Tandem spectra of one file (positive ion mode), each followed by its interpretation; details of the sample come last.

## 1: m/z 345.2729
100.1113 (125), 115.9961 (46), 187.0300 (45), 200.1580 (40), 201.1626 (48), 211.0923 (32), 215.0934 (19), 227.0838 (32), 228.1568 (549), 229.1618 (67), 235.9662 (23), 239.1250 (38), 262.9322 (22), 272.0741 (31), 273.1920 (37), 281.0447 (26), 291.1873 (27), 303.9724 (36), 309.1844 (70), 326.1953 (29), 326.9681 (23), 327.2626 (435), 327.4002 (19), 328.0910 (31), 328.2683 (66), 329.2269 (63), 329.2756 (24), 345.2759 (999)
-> Best ion formula, uncertain: C18H37N2O4+. This scan alone may not settle the call. Retention 229 s.

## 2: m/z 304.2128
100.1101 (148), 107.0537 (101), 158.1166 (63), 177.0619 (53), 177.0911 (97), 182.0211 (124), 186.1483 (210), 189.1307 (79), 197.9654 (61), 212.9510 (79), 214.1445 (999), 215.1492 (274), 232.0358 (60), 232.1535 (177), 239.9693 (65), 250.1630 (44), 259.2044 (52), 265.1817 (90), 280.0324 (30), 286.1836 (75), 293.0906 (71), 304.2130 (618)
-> Candidate ion formulas, none certain: C15H30NO5+, score 0.18. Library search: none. Retention 230 s.

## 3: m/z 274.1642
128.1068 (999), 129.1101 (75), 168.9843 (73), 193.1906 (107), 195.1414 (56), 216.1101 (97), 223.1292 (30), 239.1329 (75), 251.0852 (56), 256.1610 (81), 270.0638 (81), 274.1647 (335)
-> C13H24NO5+; most likely C13H23NO5 as [M+H]+. No structure assigned. This scan alone may not settle the call. Retention 235 s.
Peak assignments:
m/z 128.1068 C7H14NO+
m/z 274.1647 C13H24NO5+ (precursor)

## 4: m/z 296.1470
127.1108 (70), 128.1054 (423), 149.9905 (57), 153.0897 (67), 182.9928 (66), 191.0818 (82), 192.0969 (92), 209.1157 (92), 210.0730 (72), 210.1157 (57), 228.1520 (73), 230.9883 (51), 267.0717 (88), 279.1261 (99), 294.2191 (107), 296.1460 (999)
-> Ion formula C13H23NNaO5+; adduct and structure open. Another ion of the same compound would help confirm this. Retention 235 s.

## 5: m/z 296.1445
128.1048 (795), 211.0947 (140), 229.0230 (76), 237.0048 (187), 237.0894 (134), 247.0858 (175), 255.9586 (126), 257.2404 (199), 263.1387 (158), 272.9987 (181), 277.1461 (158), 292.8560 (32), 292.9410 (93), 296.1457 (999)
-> Best ion formula, uncertain: C13H23NNaO5+. Another ion of the same compound would help confirm this. Some main peaks are unassigned, so the spectrum may be mixed. Retention 236 s.

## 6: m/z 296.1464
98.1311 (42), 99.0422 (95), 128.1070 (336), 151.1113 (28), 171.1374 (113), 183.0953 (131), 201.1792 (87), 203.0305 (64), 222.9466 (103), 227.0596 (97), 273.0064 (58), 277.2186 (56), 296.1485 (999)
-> Ion formula C13H23NNaO5+; adduct and structure open. Another ion of the same compound would help confirm this. Retention 236 s.

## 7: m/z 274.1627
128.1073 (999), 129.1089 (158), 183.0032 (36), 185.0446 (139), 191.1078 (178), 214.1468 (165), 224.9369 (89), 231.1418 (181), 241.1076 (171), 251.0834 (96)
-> C13H24NO5+; most likely C13H23NO5 as [M+H]+. No structure assigned. This scan alone may not settle the call. Retention 237 s.
Peak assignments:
m/z 128.1073 C7H14NO+
m/z 191.1078 C12H15O2+ (CH9NO3 lost)

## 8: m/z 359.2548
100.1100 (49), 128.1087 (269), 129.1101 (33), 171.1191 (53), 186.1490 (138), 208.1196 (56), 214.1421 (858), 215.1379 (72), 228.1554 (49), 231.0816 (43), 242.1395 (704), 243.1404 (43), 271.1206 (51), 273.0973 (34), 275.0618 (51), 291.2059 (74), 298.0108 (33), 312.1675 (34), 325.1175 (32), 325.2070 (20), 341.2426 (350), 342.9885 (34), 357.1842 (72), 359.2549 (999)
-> Losses from the precursor: H2O to 341.2426. Candidate ion formulas, none certain: C18H35N2O5+, score 0.83. The first would be C18H34N2O5 as [M+H]+. Under C18H35N2O5+: peaks explained: 341.2426 C18H33N2O4+, 291.2059 C17H27N2O2+, 242.1395 C12H20NO4+, 215.1379 C10H19N2O3+, 214.1421 C11H20NO3+, 186.1490 C10H20NO2+. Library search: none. Retention 247 s.

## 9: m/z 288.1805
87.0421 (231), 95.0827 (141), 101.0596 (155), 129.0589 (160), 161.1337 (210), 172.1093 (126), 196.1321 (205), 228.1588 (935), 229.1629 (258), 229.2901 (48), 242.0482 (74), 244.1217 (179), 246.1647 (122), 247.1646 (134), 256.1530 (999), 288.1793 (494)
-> Best ion formula, uncertain: C14H26NO5+. Retention 249 s.
Peak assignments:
m/z 101.0596 C5H9O2+
m/z 196.1321 C11H18NO2+ (C3H8O3 lost)
m/z 228.1588 C12H22NO3+ (C2H4O2 lost)
m/z 256.1530 C13H22NO4+ (CH4O lost)
m/z 288.1793 C14H26NO5+ (precursor)

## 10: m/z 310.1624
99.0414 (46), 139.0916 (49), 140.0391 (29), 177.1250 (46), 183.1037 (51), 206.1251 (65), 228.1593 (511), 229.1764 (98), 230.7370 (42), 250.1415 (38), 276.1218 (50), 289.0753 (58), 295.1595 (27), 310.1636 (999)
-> Best ion formula, uncertain: C14H25NNaO5+. Retention 249 s.
Peak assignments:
m/z 99.0414 C3H8NaO2+
m/z 177.1250 C10H18NaO+
m/z 183.1037 C13H13N+•
m/z 228.1593 C12H22NO3+ (C2H3NaO2 lost)
m/z 250.1415 C12H21NNaO3+ (C2H4O2 lost)
m/z 310.1636 C14H25NNaO5+ (precursor)

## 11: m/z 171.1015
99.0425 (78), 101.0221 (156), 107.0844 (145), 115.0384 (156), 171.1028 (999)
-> C9H15O3+; most likely C9H14O3 as [M+H]+. No structure assigned. Retention 249 s.
Structure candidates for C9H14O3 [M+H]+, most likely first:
0.07 4-pentoxy-2H-furan-5-one, CCCCCOC1=CCOC1=O
0.04 4-pentoxyfuran-3-one, CCCCCOC1=COCC1=O
0.89 other
Peak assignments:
m/z 101.0221 C4H5O3+ (C5H10 lost)
m/z 107.0844 C8H11+ (CH2O2 + H2O lost)
m/z 115.0384 C5H7O3+ (C4H8 lost)
m/z 171.1028 C9H15O3+ (precursor)

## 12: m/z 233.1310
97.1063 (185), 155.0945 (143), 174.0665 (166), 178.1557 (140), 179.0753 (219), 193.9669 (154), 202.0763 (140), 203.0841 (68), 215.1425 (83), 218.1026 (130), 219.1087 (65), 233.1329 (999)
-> Best ion formula, uncertain: C18H17+. This scan alone may not settle the call. Retention 250 s.

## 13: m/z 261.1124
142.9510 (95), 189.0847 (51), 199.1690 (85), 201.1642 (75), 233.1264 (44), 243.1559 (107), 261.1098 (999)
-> Best ion formula, uncertain: C15H17O4+. This scan alone may not settle the call. Retention 253 s.

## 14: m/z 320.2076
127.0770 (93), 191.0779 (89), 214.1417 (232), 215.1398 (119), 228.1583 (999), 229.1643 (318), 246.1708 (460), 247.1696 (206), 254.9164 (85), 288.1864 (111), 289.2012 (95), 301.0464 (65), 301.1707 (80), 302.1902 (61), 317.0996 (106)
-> No formula scored well. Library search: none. Retention 254 s.

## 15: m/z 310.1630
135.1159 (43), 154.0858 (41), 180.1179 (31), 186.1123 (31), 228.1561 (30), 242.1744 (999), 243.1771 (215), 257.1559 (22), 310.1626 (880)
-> Best ion formula, uncertain: C14H25NNaO5+. This scan alone may not settle the call. Retention 255 s.
Peak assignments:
m/z 135.1159 C10H15+
m/z 154.0858 C8H12NO2+
m/z 242.1744 C13H24NO3+ (CHNaO2 lost)
m/z 310.1626 C14H25NNaO5+ (precursor)

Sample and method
Organism or sample type: Homo sapiens
MS platform: maXis
Preparation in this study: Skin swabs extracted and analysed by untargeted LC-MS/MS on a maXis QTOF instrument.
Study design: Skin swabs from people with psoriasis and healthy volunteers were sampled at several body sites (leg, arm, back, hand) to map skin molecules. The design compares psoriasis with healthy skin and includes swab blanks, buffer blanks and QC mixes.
Clinical group: healthy
Material: skin swab
Study: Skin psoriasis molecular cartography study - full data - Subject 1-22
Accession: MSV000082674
